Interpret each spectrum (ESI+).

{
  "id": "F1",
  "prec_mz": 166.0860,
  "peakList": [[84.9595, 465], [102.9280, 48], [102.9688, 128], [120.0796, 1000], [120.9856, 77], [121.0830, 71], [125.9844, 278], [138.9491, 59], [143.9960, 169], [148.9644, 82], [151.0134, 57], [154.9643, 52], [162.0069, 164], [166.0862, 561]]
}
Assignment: Ion formula probably C9H12NO2+. A better scan would help confirm this. It comes off at 32 s.

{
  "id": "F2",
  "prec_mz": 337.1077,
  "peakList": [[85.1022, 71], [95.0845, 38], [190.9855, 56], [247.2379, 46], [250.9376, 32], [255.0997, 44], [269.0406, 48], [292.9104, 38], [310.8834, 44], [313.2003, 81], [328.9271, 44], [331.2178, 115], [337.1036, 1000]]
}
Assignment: Ion formula probably C18H18NaO5+. This ion alone may not settle the call. It comes off at 59 s.

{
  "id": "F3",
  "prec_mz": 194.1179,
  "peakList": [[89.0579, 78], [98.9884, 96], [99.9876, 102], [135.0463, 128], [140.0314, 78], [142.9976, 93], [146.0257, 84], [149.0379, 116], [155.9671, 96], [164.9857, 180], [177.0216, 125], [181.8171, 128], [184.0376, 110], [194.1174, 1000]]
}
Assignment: Ion formula probably C11H16NO2+. A better scan would help confirm this. It comes off at 84 s.

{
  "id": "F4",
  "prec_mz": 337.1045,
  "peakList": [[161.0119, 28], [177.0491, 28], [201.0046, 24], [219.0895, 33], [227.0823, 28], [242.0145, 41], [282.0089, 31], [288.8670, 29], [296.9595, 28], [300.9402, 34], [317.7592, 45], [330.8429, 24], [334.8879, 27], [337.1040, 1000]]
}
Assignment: Ion formula C18H18NaO5+; adduct and structure open. This ion alone may not settle the call. It comes off at 86 s.

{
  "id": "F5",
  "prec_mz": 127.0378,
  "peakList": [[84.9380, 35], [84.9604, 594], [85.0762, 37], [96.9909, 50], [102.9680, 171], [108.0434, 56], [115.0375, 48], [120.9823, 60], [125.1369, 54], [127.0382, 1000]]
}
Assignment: Reads as inorganic or metal-containing ion. It comes off at 90 s.

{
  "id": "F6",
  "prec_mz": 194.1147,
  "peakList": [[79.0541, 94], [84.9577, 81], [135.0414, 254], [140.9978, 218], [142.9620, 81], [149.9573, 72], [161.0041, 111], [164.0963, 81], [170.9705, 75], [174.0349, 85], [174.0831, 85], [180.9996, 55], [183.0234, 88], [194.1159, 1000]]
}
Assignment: Neutral losses: C3H9N to 135.0414. No confident formula. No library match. It comes off at 138 s.

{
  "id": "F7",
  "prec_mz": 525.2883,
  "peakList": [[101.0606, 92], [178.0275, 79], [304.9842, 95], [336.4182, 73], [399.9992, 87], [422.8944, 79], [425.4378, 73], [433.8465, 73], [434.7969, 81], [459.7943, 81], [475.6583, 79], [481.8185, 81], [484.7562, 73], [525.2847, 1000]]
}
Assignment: Ion formula probably C22H46NaO12+. This ion alone may not settle the call. It comes off at 159 s.

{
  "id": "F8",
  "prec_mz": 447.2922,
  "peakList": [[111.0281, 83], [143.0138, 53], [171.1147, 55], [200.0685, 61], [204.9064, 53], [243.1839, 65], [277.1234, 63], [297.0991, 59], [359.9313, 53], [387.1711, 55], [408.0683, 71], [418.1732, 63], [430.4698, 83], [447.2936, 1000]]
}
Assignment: Ion formula probably C21H44NaO8+. This ion alone may not settle the call. It comes off at 233 s.

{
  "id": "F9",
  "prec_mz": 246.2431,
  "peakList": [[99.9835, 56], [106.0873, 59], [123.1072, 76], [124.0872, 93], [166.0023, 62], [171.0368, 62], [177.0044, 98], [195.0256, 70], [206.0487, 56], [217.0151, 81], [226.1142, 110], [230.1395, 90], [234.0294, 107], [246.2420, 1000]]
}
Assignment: Ion formula C14H32NO2+; adduct and structure open. A better scan would help confirm this. It comes off at 235 s.

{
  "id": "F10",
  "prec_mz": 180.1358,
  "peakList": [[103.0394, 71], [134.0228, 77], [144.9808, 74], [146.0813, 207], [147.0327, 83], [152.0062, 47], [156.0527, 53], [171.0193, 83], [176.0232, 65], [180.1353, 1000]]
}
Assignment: Ion formula C9H19NNaO+; adduct and structure open. This ion alone may not settle the call. It comes off at 252 s.

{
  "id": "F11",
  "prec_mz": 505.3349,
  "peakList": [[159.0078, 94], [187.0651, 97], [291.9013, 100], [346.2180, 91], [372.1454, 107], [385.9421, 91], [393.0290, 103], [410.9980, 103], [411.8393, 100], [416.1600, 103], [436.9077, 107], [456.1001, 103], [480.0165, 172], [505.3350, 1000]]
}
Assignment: Ion formula probably C24H50NaO9+. This ion alone may not settle the call. It comes off at 253 s.

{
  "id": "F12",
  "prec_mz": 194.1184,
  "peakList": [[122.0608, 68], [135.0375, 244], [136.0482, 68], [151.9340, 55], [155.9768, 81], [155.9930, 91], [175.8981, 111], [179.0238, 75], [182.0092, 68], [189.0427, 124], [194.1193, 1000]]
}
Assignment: Ion formula probably C11H16NO2+. A better scan would help confirm this. It comes off at 264 s.

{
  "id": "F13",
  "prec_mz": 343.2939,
  "peakList": [[77.0083, 83], [82.9453, 80], [88.0429, 87], [117.9967, 128], [143.0929, 73], [160.0008, 117], [163.0715, 83], [220.0320, 62], [240.2316, 1000, "C15H30NO+"], [241.0689, 62], [318.9248, 67], [334.0908, 85], [339.2489, 64], [341.2437, 135]]
}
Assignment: Ion formula probably C19H39N2O3+. It comes off at 279 s.

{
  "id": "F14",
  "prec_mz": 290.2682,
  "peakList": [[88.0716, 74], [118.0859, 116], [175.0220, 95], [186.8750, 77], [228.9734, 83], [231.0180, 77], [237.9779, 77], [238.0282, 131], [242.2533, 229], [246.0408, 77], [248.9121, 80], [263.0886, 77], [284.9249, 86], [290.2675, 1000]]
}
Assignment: Ion formula probably C16H36NO3+. A better scan would help confirm this. It comes off at 282 s.

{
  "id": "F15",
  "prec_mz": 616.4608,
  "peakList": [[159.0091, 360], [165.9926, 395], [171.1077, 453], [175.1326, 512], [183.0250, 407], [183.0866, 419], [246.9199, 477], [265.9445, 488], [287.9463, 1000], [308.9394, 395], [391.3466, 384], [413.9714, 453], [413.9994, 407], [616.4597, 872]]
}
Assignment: Ion formula C30H66NO11+; adduct and structure open. A better scan would help confirm this. Some main peaks are unassigned, so the spectrum may be mixed. It comes off at 292 s.

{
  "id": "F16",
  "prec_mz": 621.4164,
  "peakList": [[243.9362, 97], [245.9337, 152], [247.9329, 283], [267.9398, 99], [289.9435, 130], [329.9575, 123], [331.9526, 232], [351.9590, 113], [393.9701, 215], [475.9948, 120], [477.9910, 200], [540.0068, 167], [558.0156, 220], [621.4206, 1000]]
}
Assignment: Ion formula C30H62NaO11+; adduct and structure open. This ion alone may not settle the call. Some main peaks are unassigned, so the spectrum may be mixed. It comes off at 294 s.

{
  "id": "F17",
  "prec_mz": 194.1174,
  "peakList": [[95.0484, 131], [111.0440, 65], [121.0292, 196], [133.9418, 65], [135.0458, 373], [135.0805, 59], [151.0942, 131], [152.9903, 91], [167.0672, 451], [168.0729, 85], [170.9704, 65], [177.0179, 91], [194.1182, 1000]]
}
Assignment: Ion formula C11H16NO2+; adduct and structure open. It comes off at 301 s.

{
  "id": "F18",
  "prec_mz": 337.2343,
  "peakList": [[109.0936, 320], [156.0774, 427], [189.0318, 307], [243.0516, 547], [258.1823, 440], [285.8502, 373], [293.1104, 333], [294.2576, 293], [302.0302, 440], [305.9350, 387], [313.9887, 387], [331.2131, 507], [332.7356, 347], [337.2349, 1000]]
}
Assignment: Ion formula probably C18H34NaO4+. This ion alone may not settle the call. It comes off at 307 s.

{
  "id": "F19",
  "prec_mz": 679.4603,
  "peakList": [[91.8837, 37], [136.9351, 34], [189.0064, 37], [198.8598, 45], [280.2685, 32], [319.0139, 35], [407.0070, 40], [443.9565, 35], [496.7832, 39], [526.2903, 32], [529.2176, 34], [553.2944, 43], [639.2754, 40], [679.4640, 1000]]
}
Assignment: Ion formula probably C33H68NaO12+. This ion alone may not settle the call. It comes off at 308 s.

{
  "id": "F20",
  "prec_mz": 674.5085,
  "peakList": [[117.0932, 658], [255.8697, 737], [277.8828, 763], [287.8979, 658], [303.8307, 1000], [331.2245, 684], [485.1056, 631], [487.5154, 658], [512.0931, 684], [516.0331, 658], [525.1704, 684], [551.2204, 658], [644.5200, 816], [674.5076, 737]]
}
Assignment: Ion formula probably C33H72NO12+. A better scan would help confirm this. Some main peaks are unassigned, so the spectrum may be mixed. It comes off at 310 s.

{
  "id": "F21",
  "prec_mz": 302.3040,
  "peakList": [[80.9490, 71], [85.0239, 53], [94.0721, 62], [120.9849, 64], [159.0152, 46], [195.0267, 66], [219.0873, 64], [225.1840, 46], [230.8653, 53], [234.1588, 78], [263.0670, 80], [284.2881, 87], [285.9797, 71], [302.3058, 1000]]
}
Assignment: Ion formula probably C18H40NO2+. A better scan would help confirm this. It comes off at 317 s.

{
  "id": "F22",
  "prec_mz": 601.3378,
  "peakList": [[95.0898, 118], [155.0147, 148], [259.9620, 105], [341.3048, 1000, "C21H41O3+"], [342.3038, 443], [343.3112, 92], [348.1302, 128], [421.2794, 92, "C21H41O8+"], [430.3333, 125], [453.0414, 131], [513.9109, 102], [530.8545, 105], [565.3190, 108], [583.3321, 269]]
}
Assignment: A weak lead: LPI 18:0, C27H53O12P, [M+H]+. A better scan would help confirm this. It comes off at 321 s.

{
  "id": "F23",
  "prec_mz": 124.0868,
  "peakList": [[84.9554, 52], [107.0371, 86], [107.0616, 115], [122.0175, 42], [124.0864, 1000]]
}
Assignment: Ion C6H10N3+, likely [M+H]+ of C6H9N3; structure open. It comes off at 337 s.

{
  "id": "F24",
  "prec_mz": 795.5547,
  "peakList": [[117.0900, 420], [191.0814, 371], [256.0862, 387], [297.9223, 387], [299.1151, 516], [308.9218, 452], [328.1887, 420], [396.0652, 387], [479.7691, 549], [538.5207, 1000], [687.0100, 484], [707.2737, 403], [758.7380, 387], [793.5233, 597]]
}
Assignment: Ion formula probably C43H81NaO9P+. This ion alone may not settle the call. It comes off at 339 s.

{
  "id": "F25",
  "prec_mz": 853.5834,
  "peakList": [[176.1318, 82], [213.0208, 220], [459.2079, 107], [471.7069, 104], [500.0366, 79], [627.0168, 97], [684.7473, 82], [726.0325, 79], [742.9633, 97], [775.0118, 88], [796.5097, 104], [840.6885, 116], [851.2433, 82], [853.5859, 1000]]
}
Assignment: Ion formula probably C42H86NaO15+. This ion alone may not settle the call. It comes off at 354 s.

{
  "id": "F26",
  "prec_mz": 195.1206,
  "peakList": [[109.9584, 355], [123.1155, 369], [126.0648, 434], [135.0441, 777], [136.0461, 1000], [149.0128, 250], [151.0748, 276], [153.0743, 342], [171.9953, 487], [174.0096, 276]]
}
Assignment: Neutral losses: C3H6 to 153.0743, C3H9N to 136.0461. No confident formula. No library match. It comes off at 355 s.

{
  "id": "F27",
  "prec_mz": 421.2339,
  "peakList": [[85.0292, 12, "C4H5O2+"], [123.1165, 16, "C9H15+"], [146.9826, 104, "C2H5NaO4P+"], [194.9805, 15], [203.0500, 16], [221.0540, 40, "C6H15NaO5P+"], [260.9684, 12], [269.1820, 12], [314.2112, 13], [321.1433, 134, "C12H27NaO6P+"], [322.1456, 21], [346.8937, 15], [388.3289, 12], [421.2342, 1000, "C18H39NaO7P+ (precursor)"]]
}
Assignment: Tentatively Tri(butoxyethyl)phosphate, CCCCOCCOP(=O)(OCCOCCCC)OCCOCCCC (C18H39O7P, [M+Na]+). It comes off at 358 s.
Candidates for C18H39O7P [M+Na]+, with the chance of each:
- Tri(butoxyethyl)phosphate, CCCCOCCOP(=O)(OCCOCCCC)OCCOCCCC, p=0.70
- not listed, p=0.30

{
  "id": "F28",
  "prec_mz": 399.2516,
  "peakList": [[98.9846, 87, "H4O4P+"], [101.0961, 570, "C6H13O+"], [143.0166, 100], [199.0705, 644], [200.0793, 106], [243.0979, 100, "C8H20O6P+"], [296.2931, 113], [299.1616, 939, "C12H28O6P+"], [300.1759, 100], [311.1816, 103], [323.1620, 87], [363.9715, 106], [365.1452, 95], [399.2522, 1000, "C18H40O7P+ (precursor)"]]
}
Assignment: [M+H]+ of C18H39O7P; probably Tri(butoxyethyl)phosphate, CCCCOCCOP(=O)(OCCOCCCC)OCCOCCCC or a near isomer. It comes off at 358 s.
Candidates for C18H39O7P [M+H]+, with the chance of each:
- Tri(butoxyethyl)phosphate, CCCCOCCOP(=O)(OCCOCCCC)OCCOCCCC, p=0.53
- tris[1-(2-methylpropoxy)ethyl] phosphate, CC(C)COC(C)OP(=O)(OC(C)OCC(C)C)OC(C)OCC(C)C, p=0.18
- not listed, p=0.29

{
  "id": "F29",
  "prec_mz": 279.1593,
  "peakList": [[149.0243, 1000, "C8H5O3+"], [150.0277, 270], [167.0105, 100], [167.0299, 123], [168.9671, 82], [170.9609, 79], [175.1164, 106], [190.9802, 82], [193.0508, 76, "C10H9O4+"], [195.1470, 73], [201.8616, 73], [235.0556, 79], [237.1317, 100], [252.0815, 73]]
}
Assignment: Ion C16H23O4+, likely [M+H]+ of C16H22O4; structure open. It comes off at 366 s.

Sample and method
Mass spectrometer: impact
Run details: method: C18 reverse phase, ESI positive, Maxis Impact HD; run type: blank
Dataset: Malawi Legume Study
